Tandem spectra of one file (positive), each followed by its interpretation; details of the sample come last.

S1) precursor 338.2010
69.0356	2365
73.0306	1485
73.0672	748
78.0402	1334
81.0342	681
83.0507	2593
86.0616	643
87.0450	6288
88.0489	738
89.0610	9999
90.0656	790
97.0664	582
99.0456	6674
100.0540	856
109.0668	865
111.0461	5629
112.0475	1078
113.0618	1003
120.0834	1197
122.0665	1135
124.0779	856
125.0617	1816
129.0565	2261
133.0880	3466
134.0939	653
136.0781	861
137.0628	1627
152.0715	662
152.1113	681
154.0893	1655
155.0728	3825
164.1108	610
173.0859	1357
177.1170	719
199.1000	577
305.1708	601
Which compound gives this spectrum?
Low-mass fragments fit 87.0450 C4H7O2+, 81.0342 C5H5O+. Eluted at 209 s.

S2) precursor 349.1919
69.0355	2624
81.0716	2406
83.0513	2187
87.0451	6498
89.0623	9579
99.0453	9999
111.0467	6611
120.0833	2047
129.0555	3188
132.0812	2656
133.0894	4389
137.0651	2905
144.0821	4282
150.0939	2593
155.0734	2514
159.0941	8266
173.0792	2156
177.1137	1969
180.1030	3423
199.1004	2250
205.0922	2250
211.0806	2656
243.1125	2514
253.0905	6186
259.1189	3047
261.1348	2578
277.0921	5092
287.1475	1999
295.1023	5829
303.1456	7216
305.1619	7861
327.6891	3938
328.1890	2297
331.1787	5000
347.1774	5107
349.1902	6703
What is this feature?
Losses from the precursor: H2O to 331.1787. Low-mass fragments fit 132.0812 C9H10N+. Eluted at 209 s.

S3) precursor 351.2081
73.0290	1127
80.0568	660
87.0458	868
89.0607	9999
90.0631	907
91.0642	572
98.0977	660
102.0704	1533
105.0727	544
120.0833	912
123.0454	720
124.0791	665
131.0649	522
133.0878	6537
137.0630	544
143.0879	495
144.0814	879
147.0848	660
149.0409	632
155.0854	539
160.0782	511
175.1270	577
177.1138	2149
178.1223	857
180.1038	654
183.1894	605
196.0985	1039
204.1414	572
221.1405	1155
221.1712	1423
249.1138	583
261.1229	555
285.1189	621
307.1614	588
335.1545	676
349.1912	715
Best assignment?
Best ion formula, uncertain: C22H27N2O2+. Eluted at 217 s.

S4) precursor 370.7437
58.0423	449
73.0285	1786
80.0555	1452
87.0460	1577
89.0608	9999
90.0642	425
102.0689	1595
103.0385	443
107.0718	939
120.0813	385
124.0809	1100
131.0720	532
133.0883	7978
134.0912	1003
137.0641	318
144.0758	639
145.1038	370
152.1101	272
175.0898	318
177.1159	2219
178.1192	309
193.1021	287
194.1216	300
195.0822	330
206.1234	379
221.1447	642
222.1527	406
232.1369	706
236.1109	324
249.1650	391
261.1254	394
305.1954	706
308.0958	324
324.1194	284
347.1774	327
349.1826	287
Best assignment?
Low-mass fragments fit 144.0758 C5H10N3O2+, 73.0285 C3H5O2+. Eluted at 220 s.

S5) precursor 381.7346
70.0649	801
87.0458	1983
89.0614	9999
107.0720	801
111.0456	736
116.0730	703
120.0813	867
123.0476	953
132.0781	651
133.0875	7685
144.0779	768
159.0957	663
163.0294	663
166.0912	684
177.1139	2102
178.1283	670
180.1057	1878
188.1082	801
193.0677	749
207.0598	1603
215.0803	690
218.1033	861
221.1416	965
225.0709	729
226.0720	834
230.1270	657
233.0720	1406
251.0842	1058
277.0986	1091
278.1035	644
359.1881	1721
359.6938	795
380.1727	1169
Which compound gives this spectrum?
Low-mass fragments fit 120.0813 C8H10N+, 70.0649 C4H8N+. Eluted at 221 s.

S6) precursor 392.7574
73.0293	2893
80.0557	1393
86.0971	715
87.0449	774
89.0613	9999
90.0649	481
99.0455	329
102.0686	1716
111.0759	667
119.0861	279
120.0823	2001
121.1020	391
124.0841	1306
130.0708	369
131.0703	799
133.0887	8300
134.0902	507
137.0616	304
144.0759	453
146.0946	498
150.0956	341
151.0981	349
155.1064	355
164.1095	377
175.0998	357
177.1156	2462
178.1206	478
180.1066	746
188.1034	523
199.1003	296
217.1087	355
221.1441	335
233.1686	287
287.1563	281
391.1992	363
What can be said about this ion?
Low-mass fragments fit 87.0449 C4H7O2+, 86.0971 C5H12N+, 73.0293 C3H5O2+. Eluted at 223 s.

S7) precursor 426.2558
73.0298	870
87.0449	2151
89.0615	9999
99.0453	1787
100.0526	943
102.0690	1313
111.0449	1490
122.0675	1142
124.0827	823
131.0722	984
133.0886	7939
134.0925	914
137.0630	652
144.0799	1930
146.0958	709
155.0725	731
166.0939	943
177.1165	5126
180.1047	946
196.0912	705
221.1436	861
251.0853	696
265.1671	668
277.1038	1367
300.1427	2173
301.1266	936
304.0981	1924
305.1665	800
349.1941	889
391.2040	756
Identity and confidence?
Low-mass fragments fit 146.0958 C10H12N+, 144.0799 C10H10N+, 111.0449 C6H7O2+, 87.0449 C4H7O2+. Eluted at 225 s.

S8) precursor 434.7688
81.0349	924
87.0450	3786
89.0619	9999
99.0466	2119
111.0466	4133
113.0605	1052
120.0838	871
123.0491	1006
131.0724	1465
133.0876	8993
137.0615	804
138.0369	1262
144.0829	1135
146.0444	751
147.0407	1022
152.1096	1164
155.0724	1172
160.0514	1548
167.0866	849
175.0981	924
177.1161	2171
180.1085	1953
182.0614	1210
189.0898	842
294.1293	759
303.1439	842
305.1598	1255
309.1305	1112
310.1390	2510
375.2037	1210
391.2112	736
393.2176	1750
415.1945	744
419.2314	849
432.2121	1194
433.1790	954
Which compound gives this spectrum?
Low-mass fragments fit 113.0605 C6H9O2+, 87.0450 C4H7O2+. Eluted at 226 s.

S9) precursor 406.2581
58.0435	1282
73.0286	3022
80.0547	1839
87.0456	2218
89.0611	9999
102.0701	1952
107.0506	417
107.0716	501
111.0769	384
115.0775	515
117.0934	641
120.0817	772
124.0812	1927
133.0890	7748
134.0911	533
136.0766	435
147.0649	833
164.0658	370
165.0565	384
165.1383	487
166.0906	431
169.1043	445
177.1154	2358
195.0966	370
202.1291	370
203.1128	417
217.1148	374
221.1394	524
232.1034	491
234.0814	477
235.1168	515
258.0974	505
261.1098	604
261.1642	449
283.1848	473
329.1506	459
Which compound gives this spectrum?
Low-mass fragments fit 120.0817 C8H10N+, 73.0286 C3H5O2+. Eluted at 227 s.

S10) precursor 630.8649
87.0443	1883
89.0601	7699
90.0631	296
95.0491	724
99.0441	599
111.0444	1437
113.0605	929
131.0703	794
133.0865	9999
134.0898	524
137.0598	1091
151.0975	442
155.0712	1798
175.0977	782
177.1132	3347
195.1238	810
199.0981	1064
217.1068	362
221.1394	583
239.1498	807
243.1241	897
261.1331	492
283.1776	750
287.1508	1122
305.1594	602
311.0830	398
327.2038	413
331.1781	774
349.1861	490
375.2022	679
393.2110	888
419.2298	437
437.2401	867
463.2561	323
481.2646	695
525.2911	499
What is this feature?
Low-mass fragments fit 133.0865 C6H13O3+, 113.0605 C6H9O2+, 111.0444 C6H7O2+, 89.0601 C4H9O2+, 87.0443 C4H7O2+. Eluted at 235 s.

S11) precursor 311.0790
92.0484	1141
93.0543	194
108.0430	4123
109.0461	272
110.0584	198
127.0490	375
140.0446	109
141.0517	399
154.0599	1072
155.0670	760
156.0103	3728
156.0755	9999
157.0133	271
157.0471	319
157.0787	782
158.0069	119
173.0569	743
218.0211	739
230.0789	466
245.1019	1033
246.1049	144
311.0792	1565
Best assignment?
[M+H]+ of C12H14N4O4S, probably Sulfadimethoxine, COc1cc(NS(=O)(=O)c2ccc(N)cc2)nc(OC)n1. Class: Benzene and substituted derivatives. (p = 0.79). Eluted at 236 s.
Chance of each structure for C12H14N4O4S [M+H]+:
- Sulfadimethoxine, COc1cc(NS(=O)(=O)c2ccc(N)cc2)nc(OC)n1 0.79
- sulphamoprine, COc1cc(OC)nc(NS(=O)(=O)c2ccc(N)cc2)n1 0.09
- Sulfadoxine, COc1ncnc(NS(=O)(=O)c2ccc(N)cc2)c1OC 0.05
- something else 0.07
Peak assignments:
- 92.0484: C6H6N+ (piece *c1ccc(N)cc1)
- 154.0599: C6H8N3O2+ (piece *Nc1cc(OC)nc(OC)n1)
- 156.0103: C6H6NO2S+ (piece *S(=O)(=O)c1ccc(N)cc1)
- 156.0755: C6H10N3O2+ (piece *Nc1cc(OC)nc(OC)n1)
- 218.0211: C6H8N3O4S+ (piece *S(=O)(=O)Nc1cc(OC)nc(OC)n1)
- 245.1019: C12H13N4O2+ (loss of H2O2S)
- 311.0792: precursor

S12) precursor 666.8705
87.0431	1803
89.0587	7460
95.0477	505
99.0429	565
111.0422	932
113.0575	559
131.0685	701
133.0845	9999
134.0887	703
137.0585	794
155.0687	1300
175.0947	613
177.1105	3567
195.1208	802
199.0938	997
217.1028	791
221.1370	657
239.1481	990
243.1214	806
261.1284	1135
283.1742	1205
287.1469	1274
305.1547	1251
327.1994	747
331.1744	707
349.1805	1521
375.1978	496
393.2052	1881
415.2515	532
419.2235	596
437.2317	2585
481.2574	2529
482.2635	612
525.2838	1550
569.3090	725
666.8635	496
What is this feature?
Low-mass fragments fit 89.0587 C4H9O2+, 87.0431 C4H7O2+. Eluted at 239 s.

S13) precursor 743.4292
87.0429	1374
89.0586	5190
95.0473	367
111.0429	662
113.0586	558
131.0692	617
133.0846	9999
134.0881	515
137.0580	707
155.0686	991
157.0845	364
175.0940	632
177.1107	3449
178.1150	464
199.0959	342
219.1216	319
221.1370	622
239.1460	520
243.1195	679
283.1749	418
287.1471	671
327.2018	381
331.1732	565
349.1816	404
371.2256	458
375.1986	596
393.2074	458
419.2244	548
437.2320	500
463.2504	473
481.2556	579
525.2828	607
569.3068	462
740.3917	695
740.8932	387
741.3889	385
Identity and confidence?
Low-mass fragments fit 89.0586 C4H9O2+, 87.0429 C4H7O2+. Eluted at 246 s.

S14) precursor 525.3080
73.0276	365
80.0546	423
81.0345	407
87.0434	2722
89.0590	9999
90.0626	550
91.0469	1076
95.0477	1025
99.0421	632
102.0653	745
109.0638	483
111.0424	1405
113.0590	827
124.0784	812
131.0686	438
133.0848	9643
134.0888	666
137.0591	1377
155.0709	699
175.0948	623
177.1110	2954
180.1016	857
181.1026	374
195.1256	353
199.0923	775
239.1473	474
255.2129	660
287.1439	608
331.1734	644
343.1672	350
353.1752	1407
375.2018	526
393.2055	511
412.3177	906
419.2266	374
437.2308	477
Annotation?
Low-mass fragments fit 155.0709 C8H11O3+, 102.0653 C3H8N3O+, 89.0590 C4H9O2+, 87.0434 C4H7O2+. Eluted at 250 s.

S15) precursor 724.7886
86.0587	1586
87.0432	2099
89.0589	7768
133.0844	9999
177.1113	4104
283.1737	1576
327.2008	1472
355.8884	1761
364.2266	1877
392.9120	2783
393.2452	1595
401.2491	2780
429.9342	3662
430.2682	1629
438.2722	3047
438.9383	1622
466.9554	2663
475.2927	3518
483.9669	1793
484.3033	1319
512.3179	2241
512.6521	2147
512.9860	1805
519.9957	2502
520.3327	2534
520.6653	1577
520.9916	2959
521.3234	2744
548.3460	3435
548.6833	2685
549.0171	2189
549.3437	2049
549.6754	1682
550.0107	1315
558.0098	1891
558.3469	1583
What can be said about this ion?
Low-mass fragments fit 89.0589 C4H9O2+, 87.0432 C4H7O2+. Eluted at 253 s.

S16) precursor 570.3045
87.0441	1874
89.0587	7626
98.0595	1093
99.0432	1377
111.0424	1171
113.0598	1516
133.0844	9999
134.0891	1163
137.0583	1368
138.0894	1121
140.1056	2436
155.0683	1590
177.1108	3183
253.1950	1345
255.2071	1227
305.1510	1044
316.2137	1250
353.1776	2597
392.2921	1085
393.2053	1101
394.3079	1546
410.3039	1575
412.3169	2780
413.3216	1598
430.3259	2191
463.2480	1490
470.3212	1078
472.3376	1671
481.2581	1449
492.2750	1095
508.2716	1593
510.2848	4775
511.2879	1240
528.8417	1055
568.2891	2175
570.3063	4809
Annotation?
Low-mass fragments fit 89.0587 C4H9O2+, 87.0441 C4H7O2+. Eluted at 253 s.

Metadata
Sample origin: Homo sapiens
Mass spectrometer: maXis
Preparation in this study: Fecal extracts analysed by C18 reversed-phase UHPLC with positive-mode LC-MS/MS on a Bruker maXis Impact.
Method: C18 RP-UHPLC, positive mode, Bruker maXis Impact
Treatment: baseline before ketone supplementation
Time: baseline
Material: feces
Dataset: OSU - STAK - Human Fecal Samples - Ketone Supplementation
